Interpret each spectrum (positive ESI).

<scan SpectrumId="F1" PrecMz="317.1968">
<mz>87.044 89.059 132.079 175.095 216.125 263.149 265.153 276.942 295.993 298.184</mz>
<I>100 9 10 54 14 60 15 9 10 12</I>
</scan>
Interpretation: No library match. No formula scored well. Fragments with one fitting formula: 89.059 C4H9O2+, 87.044 C4H7O2+. Retention 122 s.

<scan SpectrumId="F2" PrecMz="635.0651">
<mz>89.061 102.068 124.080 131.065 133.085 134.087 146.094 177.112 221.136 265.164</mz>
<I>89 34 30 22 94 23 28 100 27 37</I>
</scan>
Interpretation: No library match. No formula scored well. Retention 237 s.

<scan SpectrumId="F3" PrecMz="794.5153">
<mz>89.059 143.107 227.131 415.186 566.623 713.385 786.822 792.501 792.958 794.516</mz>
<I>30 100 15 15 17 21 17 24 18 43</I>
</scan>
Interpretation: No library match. No formula scored well. Fragments with one fitting formula: 143.107 C8H15O2+, 89.059 C4H9O2+. Commonly read as 89.059 (polyethylene glycol unit), though other structures fit. Retention 268 s.

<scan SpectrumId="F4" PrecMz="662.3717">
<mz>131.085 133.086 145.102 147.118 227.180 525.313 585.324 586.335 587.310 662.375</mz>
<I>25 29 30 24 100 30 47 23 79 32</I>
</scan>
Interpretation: Tentative composition C32H56NO13+. Another ion of the same compound would help confirm this. Retention 343 s.

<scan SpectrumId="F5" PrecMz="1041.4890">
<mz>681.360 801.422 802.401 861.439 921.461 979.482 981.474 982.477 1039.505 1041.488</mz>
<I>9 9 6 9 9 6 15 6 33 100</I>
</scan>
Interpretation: Tentative composition C49H78NaO22+. (p = 0.57). Retention 388 s.
Peak formulas, by exact mass: m/z 681.360 C37H54NaO10+; m/z 979.482 C48H76NaO19+ (loss of CH2O3); m/z 1041.488 C49H78NaO22+ (precursor)

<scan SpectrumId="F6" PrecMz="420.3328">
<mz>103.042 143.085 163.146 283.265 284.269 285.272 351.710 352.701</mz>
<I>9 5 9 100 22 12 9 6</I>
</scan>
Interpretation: Tentative composition C22H46NO6+. Another ion of the same compound would help confirm this. Retention 450 s.

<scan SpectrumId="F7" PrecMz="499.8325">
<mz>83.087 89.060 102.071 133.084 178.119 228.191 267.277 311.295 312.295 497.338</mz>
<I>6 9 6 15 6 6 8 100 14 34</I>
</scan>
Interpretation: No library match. No formula scored well. Fragments with one fitting formula: 89.060 C4H9O2+. Retention 474 s.

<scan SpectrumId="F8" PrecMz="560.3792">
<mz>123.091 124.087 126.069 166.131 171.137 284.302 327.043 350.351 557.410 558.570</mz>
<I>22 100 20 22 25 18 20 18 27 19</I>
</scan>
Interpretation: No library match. No formula scored well. Fragments with one fitting formula: 123.091 C7H11N2+. Retention 570 s.

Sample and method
Mass spectrometer: maXis
Study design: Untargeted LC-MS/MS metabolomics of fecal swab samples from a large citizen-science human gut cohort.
Sample: run type: blank
Study: AmericanGut3K dataset
Accession: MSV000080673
